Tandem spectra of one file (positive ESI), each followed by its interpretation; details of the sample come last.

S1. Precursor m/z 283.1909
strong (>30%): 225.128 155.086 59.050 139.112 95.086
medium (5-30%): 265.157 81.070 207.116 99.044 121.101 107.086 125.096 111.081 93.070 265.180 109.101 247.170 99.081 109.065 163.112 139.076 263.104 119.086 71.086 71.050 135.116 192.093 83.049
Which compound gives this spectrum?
Ion C16H27O4+, likely [M+H]+ of C16H26O4; structure open. Elutes at 4.2 min.
Peaks: 265.180 C16H25O3+ (loss of H2O); 247.170 C16H23O2+ (loss of 2 H2O); 163.112 C11H15O+; 155.086 C12H11+; 139.112 C9H15O+; 139.076 C8H11O2+; 135.116 C10H15+; 119.086 C9H11+; 111.081 C7H11O+; 109.101 C8H13+; 109.065 C7H9O+; 107.086 C8H11+; 99.081 C6H11O+; 99.044 C5H7O2+; 95.086 C7H11+; 93.070 C7H9+; 83.049 C5H7O+; 81.070 C6H9+; 71.086 C5H11+; 71.050 C4H7O+; 59.050 C3H7O+

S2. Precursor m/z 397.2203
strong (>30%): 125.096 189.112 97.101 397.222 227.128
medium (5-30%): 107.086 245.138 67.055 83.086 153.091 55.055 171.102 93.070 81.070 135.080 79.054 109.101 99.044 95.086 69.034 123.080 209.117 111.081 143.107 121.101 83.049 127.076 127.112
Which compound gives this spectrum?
Tentative composition C19H34NaO7+. Another ion of the same compound would help confirm this. Elutes at 4.0 min.
Peaks: 397.222 C19H34NaO7+ precursor; 245.138 C12H21O5+; 227.128 C12H19O4+; 209.117 C12H17O3+; 189.112 C9H17O4+; 171.102 C9H15O3+; 153.091 C9H13O2+; 143.107 C8H15O2+; 127.112 C8H15O+; 127.076 C7H11O2+; 111.081 C7H11O+; 109.101 C8H13+; 107.086 C8H11+; 99.044 C5H7O2+; 97.101 C7H13+; 95.086 C7H11+; 93.070 C7H9+; 83.086 C6H11+; 83.049 C5H7O+; 81.070 C6H9+; 79.054 C6H7+; 69.034 C4H5O+; 67.055 C5H7+; 55.055 C4H7+

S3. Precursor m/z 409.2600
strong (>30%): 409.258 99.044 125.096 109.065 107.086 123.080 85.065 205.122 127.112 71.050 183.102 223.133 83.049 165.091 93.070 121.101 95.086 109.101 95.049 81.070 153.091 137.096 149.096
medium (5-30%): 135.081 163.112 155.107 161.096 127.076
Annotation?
Tentative composition C23H37O6+. This spectrum alone may not be enough to confirm it. Elutes at 3.9 min.
Peaks: 409.258 C23H37O6+ precursor; 223.133 C13H19O3+; 205.122 C13H17O2+; 183.102 C10H15O3+; 165.091 C10H13O2+; 163.112 C11H15O+; 161.096 C11H13O+; 155.107 C9H15O2+; 153.091 C9H13O2+; 137.096 C9H13O+; 127.112 C8H15O+; 127.076 C7H11O2+; 109.101 C8H13+; 109.065 C7H9O+; 107.086 C8H11+; 99.044 C5H7O2+; 95.086 C7H11+; 95.049 C6H7O+; 93.070 C7H9+; 85.065 C5H9O+; 83.049 C5H7O+; 81.070 C6H9+; 71.050 C4H7O+

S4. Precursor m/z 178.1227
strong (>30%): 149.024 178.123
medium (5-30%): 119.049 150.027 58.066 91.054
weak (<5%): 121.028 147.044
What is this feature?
Ion C11H16NO+, likely [M]+ of C11H16NO; structure open. Some main peaks are unassigned, so the spectrum may be mixed. Elutes at 4.4 min.

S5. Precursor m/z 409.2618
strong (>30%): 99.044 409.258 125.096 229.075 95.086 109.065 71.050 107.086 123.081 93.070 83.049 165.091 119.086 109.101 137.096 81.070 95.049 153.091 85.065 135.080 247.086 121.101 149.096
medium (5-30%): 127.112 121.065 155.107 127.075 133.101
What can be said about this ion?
Tentative formulas, best first: C20H41O6S+ (score 0.87, explains 96%). The first would be C20H40O6S as [M+H]+. If C20H41O6S+: fragment formulas: 229.075 C7H17O6S+, 165.091 C10H13O2+, 155.107 C9H15O2+, 153.091 C9H13O2+, 137.096 C9H13O+, 127.112 C8H15O+, 127.075 C7H11O2+, 121.065 C8H9O+, 119.086 C9H11+, 109.101 C8H13+, 109.065 C7H9O+, 107.086 C8H11+, 99.044 C5H7O2+, 95.086 C7H11+, 95.049 C6H7O+, 93.070 C7H9+, 85.065 C5H9O+, 83.049 C5H7O+, 81.070 C6H9+, 71.050 C4H7O+. Elutes at 4.1 min.

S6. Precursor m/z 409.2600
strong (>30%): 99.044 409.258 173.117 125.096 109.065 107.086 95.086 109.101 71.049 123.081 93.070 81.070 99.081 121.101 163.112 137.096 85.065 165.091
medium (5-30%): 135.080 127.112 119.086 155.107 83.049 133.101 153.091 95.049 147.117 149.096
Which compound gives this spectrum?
Tentative composition C23H37O6+. This spectrum alone may not be enough to confirm it. Elutes at 4.3 min.
Peaks: 409.258 C23H37O6+ precursor; 173.117 C9H17O3+; 165.091 C10H13O2+; 163.112 C11H15O+; 155.107 C9H15O2+; 153.091 C9H13O2+; 147.117 C11H15+; 137.096 C9H13O+; 127.112 C8H15O+; 119.086 C9H11+; 109.101 C8H13+; 109.065 C7H9O+; 107.086 C8H11+; 99.081 C6H11O+; 99.044 C5H7O2+; 95.086 C7H11+; 95.049 C6H7O+; 93.070 C7H9+; 85.065 C5H9O+; 83.049 C5H7O+; 81.070 C6H9+; 71.049 C4H7O+

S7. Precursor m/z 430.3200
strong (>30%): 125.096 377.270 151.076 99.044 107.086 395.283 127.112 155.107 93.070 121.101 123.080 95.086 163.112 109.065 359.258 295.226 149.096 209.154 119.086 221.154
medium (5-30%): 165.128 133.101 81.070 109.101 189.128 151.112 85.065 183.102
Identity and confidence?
Precursor loses H2O + NH3 to 395.283. Fragments with one fitting formula: 165.128 C11H17O+, 163.112 C11H15O+, 155.107 C9H15O2+, 151.112 C10H15O+, 127.112 C8H15O+, 119.086 C9H11+, 109.101 C8H13+, 109.065 C7H9O+, 107.086 C8H11+, 99.044 C5H7O2+, 95.086 C7H11+, 93.070 C7H9+, 85.065 C5H9O+, 81.070 C6H9+. Elutes at 4.0 min.

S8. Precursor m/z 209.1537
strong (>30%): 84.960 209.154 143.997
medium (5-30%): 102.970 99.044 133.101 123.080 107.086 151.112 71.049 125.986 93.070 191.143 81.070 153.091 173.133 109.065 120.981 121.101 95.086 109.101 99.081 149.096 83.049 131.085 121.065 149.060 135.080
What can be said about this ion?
Ion C13H21O2+, likely [M+H]+ of C13H20O2; structure open. Elutes at 4.5 min.

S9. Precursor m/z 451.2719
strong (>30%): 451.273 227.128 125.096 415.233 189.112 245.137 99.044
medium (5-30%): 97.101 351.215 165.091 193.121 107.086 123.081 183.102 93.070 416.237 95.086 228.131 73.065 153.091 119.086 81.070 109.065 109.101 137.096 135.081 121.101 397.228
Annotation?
Tentative composition C21H40NO9+. Elutes at 4.1 min.

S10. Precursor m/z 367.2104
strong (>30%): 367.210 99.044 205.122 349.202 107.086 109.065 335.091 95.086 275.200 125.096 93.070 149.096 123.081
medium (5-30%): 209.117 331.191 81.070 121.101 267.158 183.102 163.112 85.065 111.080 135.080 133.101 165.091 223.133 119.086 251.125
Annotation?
Tentative composition C20H31O6+. A better scan would help confirm this. Elutes at 3.9 min.
Peaks: 367.210 C20H31O6+ precursor; 349.202 C20H29O5+ (loss of H2O); 331.191 C20H27O4+ (loss of 2 H2O); 275.200 C18H27O2+ (loss of C2H4O4); 267.158 C15H23O4+; 223.133 C13H19O3+; 209.117 C12H17O3+; 205.122 C13H17O2+; 183.102 C10H15O3+; 165.091 C10H13O2+; 163.112 C11H15O+; 119.086 C9H11+; 111.080 C7H11O+; 109.065 C7H9O+; 107.086 C8H11+; 99.044 C5H7O2+; 95.086 C7H11+; 93.070 C7H9+; 85.065 C5H9O+; 81.070 C6H9+

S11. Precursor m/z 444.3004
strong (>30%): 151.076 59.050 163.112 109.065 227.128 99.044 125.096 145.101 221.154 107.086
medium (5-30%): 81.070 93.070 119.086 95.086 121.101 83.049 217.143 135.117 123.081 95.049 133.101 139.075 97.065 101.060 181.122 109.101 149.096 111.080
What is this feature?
Fragments with one fitting formula: 163.112 C11H15O+, 145.101 C11H13+, 135.117 C10H15+, 119.086 C9H11+, 111.080 C7H11O+, 109.101 C8H13+, 109.065 C7H9O+, 107.086 C8H11+, 101.060 C5H9O2+, 99.044 C5H7O2+, 97.065 C6H9O+, 95.086 C7H11+, 95.049 C6H7O+, 93.070 C7H9+, 83.049 C5H7O+, 81.070 C6H9+, 59.050 C3H7O+. Elutes at 4.3 min.

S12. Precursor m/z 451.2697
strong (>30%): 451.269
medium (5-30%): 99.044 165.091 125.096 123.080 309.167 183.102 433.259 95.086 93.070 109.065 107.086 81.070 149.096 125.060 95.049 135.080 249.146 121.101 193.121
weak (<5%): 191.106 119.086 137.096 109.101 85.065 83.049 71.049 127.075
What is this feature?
Precursor loses H2O to 433.259. Tentative formulas, best first: C25H39O7+ (score 0.59, explains 82%); C26H35N4O3+ (score 0.40, explains 95%). If C25H39O7+: peaks explained: 433.259 C25H37O6+, 183.102 C10H15O3+, 165.091 C10H13O2+, 137.096 C9H13O+, 127.075 C7H11O2+, 125.060 C7H9O2+, 119.086 C9H11+, 109.101 C8H13+, 109.065 C7H9O+, 107.086 C8H11+, 99.044 C5H7O2+, 95.086 C7H11+, 95.049 C6H7O+, 93.070 C7H9+, 85.065 C5H9O+, 83.049 C5H7O+, 81.070 C6H9+, 71.049 C4H7O+. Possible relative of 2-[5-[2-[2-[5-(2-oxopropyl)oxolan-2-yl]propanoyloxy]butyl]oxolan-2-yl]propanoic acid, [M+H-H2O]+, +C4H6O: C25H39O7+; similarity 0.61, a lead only. Elutes at 3.8 min.

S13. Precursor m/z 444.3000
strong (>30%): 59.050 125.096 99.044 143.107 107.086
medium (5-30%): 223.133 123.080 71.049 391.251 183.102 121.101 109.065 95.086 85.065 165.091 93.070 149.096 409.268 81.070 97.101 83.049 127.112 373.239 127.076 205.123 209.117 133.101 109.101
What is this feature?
Fragments with one fitting formula: 143.107 C8H15O2+, 127.112 C8H15O+, 127.076 C7H11O2+, 109.101 C8H13+, 109.065 C7H9O+, 107.086 C8H11+, 99.044 C5H7O2+, 97.101 C7H13+, 95.086 C7H11+, 93.070 C7H9+, 85.065 C5H9O+, 83.049 C5H7O+, 81.070 C6H9+, 71.049 C4H7O+, 59.050 C3H7O+. Elutes at 3.8 min.

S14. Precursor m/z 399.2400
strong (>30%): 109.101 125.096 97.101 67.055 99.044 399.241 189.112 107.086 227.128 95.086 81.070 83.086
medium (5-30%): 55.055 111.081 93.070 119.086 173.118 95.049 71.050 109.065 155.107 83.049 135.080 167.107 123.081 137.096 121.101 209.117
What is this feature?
Fragments with one fitting formula: 173.118 C9H17O3+, 155.107 C9H15O2+, 137.096 C9H13O+, 119.086 C9H11+, 111.081 C7H11O+, 109.101 C8H13+, 109.065 C7H9O+, 107.086 C8H11+, 99.044 C5H7O2+, 97.101 C7H13+, 95.086 C7H11+, 95.049 C6H7O+, 93.070 C7H9+, 83.086 C6H11+, 83.049 C5H7O+, 81.070 C6H9+, 71.050 C4H7O+, 67.055 C5H7+, 55.055 C4H7+. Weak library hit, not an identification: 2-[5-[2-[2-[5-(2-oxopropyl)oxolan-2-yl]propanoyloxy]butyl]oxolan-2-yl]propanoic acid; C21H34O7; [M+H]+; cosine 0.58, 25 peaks. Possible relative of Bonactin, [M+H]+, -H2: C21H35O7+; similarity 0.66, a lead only. Elutes at 4.2 min.

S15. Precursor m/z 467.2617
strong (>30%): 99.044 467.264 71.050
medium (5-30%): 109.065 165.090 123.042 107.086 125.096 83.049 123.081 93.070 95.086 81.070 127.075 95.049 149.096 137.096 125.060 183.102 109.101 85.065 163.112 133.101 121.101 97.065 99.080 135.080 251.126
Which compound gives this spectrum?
Tentative composition C25H39O8+. Another ion of the same compound would help confirm this. Elutes at 3.9 min.
Peaks: 467.264 C25H39O8+ precursor; 183.102 C10H15O3+; 163.112 C11H15O+; 137.096 C9H13O+; 127.075 C7H11O2+; 125.060 C7H9O2+; 109.101 C8H13+; 109.065 C7H9O+; 107.086 C8H11+; 99.080 C6H11O+; 99.044 C5H7O2+; 97.065 C6H9O+; 95.086 C7H11+; 95.049 C6H7O+; 93.070 C7H9+; 85.065 C5H9O+; 83.049 C5H7O+; 81.070 C6H9+; 71.050 C4H7O+

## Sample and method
Organism: Homo sapiens
Instrument: Q Exactive
Run details: clinical group: healthy; material: vagina; extract: ethanol-water (9:1); method: C18 positive ESI, Q Exactive
Data set: Amerindians UrbanizationGradient
Repository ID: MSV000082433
